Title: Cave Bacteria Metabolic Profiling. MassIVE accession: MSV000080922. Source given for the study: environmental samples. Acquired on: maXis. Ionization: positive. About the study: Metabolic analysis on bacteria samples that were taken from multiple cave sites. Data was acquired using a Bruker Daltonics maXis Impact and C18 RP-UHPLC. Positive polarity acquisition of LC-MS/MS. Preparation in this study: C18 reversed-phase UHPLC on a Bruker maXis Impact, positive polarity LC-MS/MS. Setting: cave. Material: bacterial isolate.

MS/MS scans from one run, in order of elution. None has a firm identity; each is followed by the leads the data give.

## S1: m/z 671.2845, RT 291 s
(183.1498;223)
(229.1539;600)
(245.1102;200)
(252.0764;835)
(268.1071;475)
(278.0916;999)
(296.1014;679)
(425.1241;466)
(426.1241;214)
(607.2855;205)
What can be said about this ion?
Unknown.

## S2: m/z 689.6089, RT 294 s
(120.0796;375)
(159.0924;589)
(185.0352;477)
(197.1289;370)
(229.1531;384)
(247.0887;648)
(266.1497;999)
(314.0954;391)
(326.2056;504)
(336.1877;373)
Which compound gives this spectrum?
Unassigned.

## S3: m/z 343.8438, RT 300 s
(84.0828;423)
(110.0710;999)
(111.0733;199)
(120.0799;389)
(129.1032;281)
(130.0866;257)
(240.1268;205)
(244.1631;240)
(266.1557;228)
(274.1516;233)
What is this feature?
No confident match or formula.

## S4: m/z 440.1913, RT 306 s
(167.0591;153) (C11H7N2+)
(185.0704;206) (C11H9N2O+)
(186.0706;47)
(195.0540;103)
(213.0639;232)
(262.1305;50) (C12H16N5O2+ loss of C10H10O3)
(280.1428;999)
(281.1464;150)
(282.0852;46)
(308.1391;101)
Best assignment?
Ion C22H26N5O5+, likely [M+H]+ of C22H25N5O5; structure open. Confidence 0.77.
Candidates for C22H25N5O5 [M+H]+, with the chance of each: CC(C)CC(NC(=O)c1cc2c(cn1)[nH]c1ccccc12)C(=O)NC(CC(N)=O)C(=O)O (in silico) 18%; other 82%

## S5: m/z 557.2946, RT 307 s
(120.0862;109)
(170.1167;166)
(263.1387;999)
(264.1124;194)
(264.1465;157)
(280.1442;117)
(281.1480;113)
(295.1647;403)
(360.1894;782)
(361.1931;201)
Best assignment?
Not annotated.

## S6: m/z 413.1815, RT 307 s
(110.0697;162) (C5H8N3+)
(167.0573;151) (C6H7N4O2+)
(185.0698;263) (C11H9N2O+)
(195.0538;155) (C12H7N2O+)
(214.0723;98) (C9H12NO5+ loss of C12H13N3)
(235.1137;84) (C17H15O+ loss of C4H10N4O4)
(248.1200;124) (C16H14N3+ loss of C5H11NO5)
(252.0772;95) (C14H10N3O2+ loss of C7H15NO3)
(266.1268;999)
(267.1312;215)
Which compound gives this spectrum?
[M+H]+ of C21H24N4O5; a weak lead is CC(C)C(NC(=O)c1cc2c(cn1)[nH]c1ccccc12)C(=O)NC(C(=O)O)C(C)O or something close to it. Confidence 0.70.
Candidates for C21H24N4O5 [M+H]+, with the chance of each: CC(C)C(NC(=O)c1cc2c(cn1)[nH]c1ccccc12)C(=O)NC(C(=O)O)C(C)O 70%; other 30%

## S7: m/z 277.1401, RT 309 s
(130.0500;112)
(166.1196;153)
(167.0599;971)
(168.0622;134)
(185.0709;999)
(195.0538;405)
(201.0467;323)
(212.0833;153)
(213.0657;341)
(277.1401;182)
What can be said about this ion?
Ion formula probably C14H22NaO4+. Another ion of the same compound would help confirm this. Much of the strong signal is not assigned to this ion.

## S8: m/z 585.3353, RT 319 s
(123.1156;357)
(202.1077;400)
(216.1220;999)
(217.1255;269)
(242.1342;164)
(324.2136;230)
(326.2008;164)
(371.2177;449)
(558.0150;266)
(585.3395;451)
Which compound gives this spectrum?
No annotation.

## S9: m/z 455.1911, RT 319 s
(167.0599;226) (C11H7N2+)
(185.0714;332) (C11H9N2O+)
(195.0553;181) (C12H7N2O+)
(212.0823;330) (C12H10N3O+)
(213.0652;430) (C12H9N2O2+)
(280.1432;999) (C17H18N3O+ loss of C6H9NO5)
(281.1457;224)
(296.1018;763) (C16H14N3O3+ loss of C7H13NO3)
(297.1029;165)
(324.0952;168) (C17H14N3O4+ loss of C6H13NO2)
Annotation?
Ion formula probably C23H27N4O6+. Confidence 0.53.

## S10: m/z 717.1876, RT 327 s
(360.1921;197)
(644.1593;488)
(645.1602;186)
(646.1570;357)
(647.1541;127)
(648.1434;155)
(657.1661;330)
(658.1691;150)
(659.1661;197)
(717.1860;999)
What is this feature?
Losses from the precursor: C2H4O2 to 657.1661.

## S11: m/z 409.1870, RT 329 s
(167.0615;128) (C11H7N2+)
(168.0622;67)
(185.0705;191) (C11H9N2O+)
(186.0740;104)
(195.0561;148) (C12H7N2O+)
(213.0646;239) (C12H9N2O2+ loss of C10H16N2O2)
(248.1158;104)
(266.1275;999) (C16H16N3O+ loss of C6H9NO3)
(267.1317;172)
(294.1220;69) (C17H16N3O2+ loss of C5H9NO2)
What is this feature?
[M+H]+ of C22H24N4O4; a weak lead is CC(C)C(NC(=O)c1cc2c(cn1)[nH]c1ccccc12)C(=O)N1CCCC1C(=O)O or something close to it. Confidence 0.60.
Candidates for C22H24N4O4 [M+H]+, with the chance of each: CC(C)C(NC(=O)c1cc2c(cn1)[nH]c1ccccc12)C(=O)N1CCCC1C(=O)O 60%; other 40%

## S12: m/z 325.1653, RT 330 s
(109.0993;75)
(167.0600;772) (C11H7N2+ loss of C7H14N2O2)
(168.0629;96)
(185.0707;740) (C11H9N2O+ loss of C7H12N2O)
(186.0709;132)
(195.0539;324) (C12H7N2O+ loss of C6H14N2O)
(213.0656;303) (C12H9N2O2+ loss of C6H12N2)
(262.1339;76) (C17H16N3+ loss of CH5NO2)
(280.1431;999) (C17H18N3O+ loss of CH3NO)
(281.1457;233)
Annotation?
Ion C18H21N4O2+, likely [M+H]+ of C18H20N4O2; structure open. Confidence 0.81.

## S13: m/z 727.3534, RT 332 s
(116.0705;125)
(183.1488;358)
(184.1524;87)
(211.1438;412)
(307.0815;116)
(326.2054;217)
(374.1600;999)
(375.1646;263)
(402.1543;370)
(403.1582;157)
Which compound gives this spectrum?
Small ions: 116.0705 C5H10NO2+.

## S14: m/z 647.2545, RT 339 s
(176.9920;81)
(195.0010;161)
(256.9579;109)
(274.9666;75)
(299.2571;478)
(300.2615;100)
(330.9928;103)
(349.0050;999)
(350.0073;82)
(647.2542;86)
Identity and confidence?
Ion C24H50NaO14P2+, likely [M+Na]+ of C24H50O14P2; structure open.

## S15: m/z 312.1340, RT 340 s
(140.0498;73) (C10H6N+ loss of C7H12N2O3)
(167.0604;999) (C11H7N2+ loss of C6H11NO3)
(168.0634;140)
(185.0706;974) (C11H9N2O+ loss of C6H9NO2)
(186.0736;131)
(195.0549;201) (C12H7N2O+ loss of C5H11NO2)
(213.0654;290) (C12H9N2O2+ loss of C5H9NO)
(248.1171;203) (C16H14N3+ loss of CH2O2 + H2O)
(266.1279;652) (C16H16N3O+ loss of CH2O2)
(267.1304;103)
Annotation?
[M+H]+ of C17H17N3O3; best candidate, uncertain: CC(C)C(NC(=O)c1cc2c(cn1)[nH]c1ccccc12)C(=O)O. Confidence 0.58.
Candidates for C17H17N3O3 [M+H]+, with the chance of each: CC(C)C(NC(=O)c1cc2c(cn1)[nH]c1ccccc12)C(=O)O 58%; CC(C)C(NC(=O)c1nccc2c1[nH]c1ccccc12)C(=O)O (in silico) 5%; other 37%

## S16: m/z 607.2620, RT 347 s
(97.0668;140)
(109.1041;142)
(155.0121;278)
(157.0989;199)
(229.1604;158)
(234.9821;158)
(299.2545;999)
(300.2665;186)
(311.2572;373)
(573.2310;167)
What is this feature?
Small ions: 97.0668 C6H9O+.

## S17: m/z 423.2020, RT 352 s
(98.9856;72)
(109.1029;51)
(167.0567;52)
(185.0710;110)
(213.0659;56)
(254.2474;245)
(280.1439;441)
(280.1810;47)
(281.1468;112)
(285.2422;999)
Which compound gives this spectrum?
Ion formula C23H27N4O4+; adduct and structure open. A better scan would help confirm this. Much of the strong signal is not assigned to this ion.

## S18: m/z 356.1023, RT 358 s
(183.0537;64) (C11H7N2O+ loss of C10H7NO2)
(211.0476;137)
(255.0900;73) (C18H11N2+ loss of C3H3NO3)
(281.0951;65)
(282.1011;364) (C19H12N3+ loss of C2H2O3)
(283.1048;108)
(310.0964;999) (C20H12N3O+ loss of CH2O2)
(311.0990;226)
(328.1066;137) (C20H14N3O2+ loss of CO)
(356.1015;68) (C21H14N3O3+ precursor)
Best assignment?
[M+H]+ of C21H13N3O3; a weak lead is Pityriacitrin B, O=C(O)c1cc2c([nH]c3ccccc32)c(C(=O)c2c[nH]c3ccccc23)n1 or something close to it. Confidence 0.51.
Candidates for C21H13N3O3 [M+H]+, with the chance of each: Pityriacitrin B, O=C(O)c1cc2c([nH]c3ccccc32)c(C(=O)c2c[nH]c3ccccc23)n1 43%; O=C(O)c1cc2c([nH]c3ccccc32)c(=O)c(-c2c[nH]c3ccccc23)n1 10%; other 47%

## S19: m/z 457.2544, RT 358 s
(95.0846;52) (C7H11+)
(98.9842;105) (H4O4P+)
(155.0104;98) (C3H8O5P+)
(173.0196;57) (C3H10O6P+)
(229.2096;67)
(285.2411;999) (C17H33O3+ loss of C3H9O6P)
(286.2453;185)
(287.2469;44)
(446.0714;58)
Best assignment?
A weak lead: LPG 14:0, C20H41O9P, [M+H]+. Confidence 0.64.

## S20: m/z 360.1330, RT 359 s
(140.0483;124) (C10H6N+)
(167.0602;999) (C11H7N2+ loss of C10H11NO3)
(168.0641;132)
(185.0707;981) (C11H9N2O+ loss of C10H9NO2)
(195.0547;265) (C12H7N2O+ loss of C9H11NO2)
(213.0661;340) (C12H9N2O2+ loss of C9H9NO)
(296.1190;103) (C20H14N3+ loss of CH2O2 + H2O)
(314.1284;815) (C20H16N3O+ loss of CH2O2)
(315.1295;153)
(360.1326;115) (C21H18N3O3+ precursor)
What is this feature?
[M+H]+ of C21H17N3O3, probably O=C(NC(Cc1ccccc1)C(=O)O)c1nccc2c1[nH]c1ccccc12. Class: Carboxylic acids and derivatives. Confidence 0.73.
Candidates for C21H17N3O3 [M+H]+, with the chance of each: O=C(NC(Cc1ccccc1)C(=O)O)c1nccc2c1[nH]c1ccccc12 73%; O=C(NC(Cc1ccccc1)C(=O)O)c1cc2c(cn1)[nH]c1ccccc12 6%; other 21%

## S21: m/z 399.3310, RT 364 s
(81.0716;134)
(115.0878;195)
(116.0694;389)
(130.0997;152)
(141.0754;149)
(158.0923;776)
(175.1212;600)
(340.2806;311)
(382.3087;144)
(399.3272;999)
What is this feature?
Small ions: 116.0694 C5H10NO2+, 115.0878 C5H11N2O+, 81.0716 C6H9+. Tentative formulas, best first: C21H43N4O3+ 0.12. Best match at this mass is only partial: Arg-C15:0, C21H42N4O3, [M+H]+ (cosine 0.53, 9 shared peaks).

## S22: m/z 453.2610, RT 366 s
(95.0865;86) (C7H11+)
(98.9828;330) (H4O4P+)
(155.0107;645) (C3H8O5P+)
(280.2623;105)
(299.2574;999) (C18H35O3+ loss of C3H7O5P)
(300.2569;172)
(311.2577;415) (C19H35O3+ loss of C2H7O5P)
(312.2588;138)
(313.2689;97)
(435.2462;85) (C21H40O7P+ loss of H2O)
Annotation?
Ion formula probably C21H42O8P+. Class: Glycerophospholipids. Confidence 0.81.

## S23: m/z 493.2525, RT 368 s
(104.1076;56)
(120.0809;59)
(184.0727;244)
(195.0026;999) (C3H9NaO6P+)
(196.0049;55)
(219.1454;57)
(243.2314;65) (C15H31O2+)
(299.2563;691) (C18H35O3+ loss of C3H8NaO6P)
(300.2597;116)
(493.2560;65) (C21H43NaO9P+ precursor)
What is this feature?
Probably LPG 15:0, C21H43O9P, as [M+Na]+. Confidence 0.88.

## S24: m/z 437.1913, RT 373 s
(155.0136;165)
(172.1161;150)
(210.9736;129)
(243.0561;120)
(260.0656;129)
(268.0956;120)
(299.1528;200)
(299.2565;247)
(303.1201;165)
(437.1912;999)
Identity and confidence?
Ion formula probably C24H30NaO6+. Another ion of the same compound would help confirm this. Much of the strong signal is not assigned to this ion.

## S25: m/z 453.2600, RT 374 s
(81.0707;55) (C6H9+)
(95.0849;110) (C7H11+)
(98.9840;165) (H4O4P+)
(109.1006;79) (C8H13+)
(123.1152;103) (C9H15+)
(151.1459;53)
(155.0102;720) (C3H8O5P+)
(195.1402;59) (C12H19O2+)
(299.2566;999) (C18H35O3+ loss of C3H7O5P)
(300.2592;184)
Best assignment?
Ion formula probably C21H42O8P+. Class: Glycerophospholipids. Confidence 0.81.

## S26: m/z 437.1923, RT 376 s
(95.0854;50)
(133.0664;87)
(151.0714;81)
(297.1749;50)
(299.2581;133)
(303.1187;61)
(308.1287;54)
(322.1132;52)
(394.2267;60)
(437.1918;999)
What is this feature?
Ion formula probably C24H30NaO6+. Another ion of the same compound would help confirm this.

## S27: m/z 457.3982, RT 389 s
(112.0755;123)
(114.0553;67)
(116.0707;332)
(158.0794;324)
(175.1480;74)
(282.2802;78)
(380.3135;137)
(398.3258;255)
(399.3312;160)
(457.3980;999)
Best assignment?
Losses from the precursor: C3H9N to 398.3258. Small ions: 116.0707 C5H10NO2+. Tentative formulas, best first: C26H53N2O4+ 0.22.

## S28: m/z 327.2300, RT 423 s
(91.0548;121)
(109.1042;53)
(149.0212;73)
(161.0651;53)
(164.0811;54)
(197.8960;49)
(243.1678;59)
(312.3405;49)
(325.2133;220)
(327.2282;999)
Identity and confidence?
Ion formula probably C22H31O2+. A better scan would help confirm this.

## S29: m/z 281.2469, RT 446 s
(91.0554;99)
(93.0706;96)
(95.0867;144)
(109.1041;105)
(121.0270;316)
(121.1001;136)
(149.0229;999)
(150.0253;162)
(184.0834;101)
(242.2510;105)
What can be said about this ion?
Ion formula probably C18H33O2+. A better scan would help confirm this. Much of the strong signal is not assigned to this ion.

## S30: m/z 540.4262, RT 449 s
(102.0916;183) (C5H12NO+)
(283.2638;321) (C18H35O2+)
(284.2655;150)
(298.2491;92)
(300.2837;97)
(301.1360;124)
(327.2266;133)
(340.3201;999) (C21H42NO2+)
(341.3203;335)
(540.4252;421) (C31H58NO6+ precursor)
Which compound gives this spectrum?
Ion formula probably C31H58NO6+. Confidence 0.58.
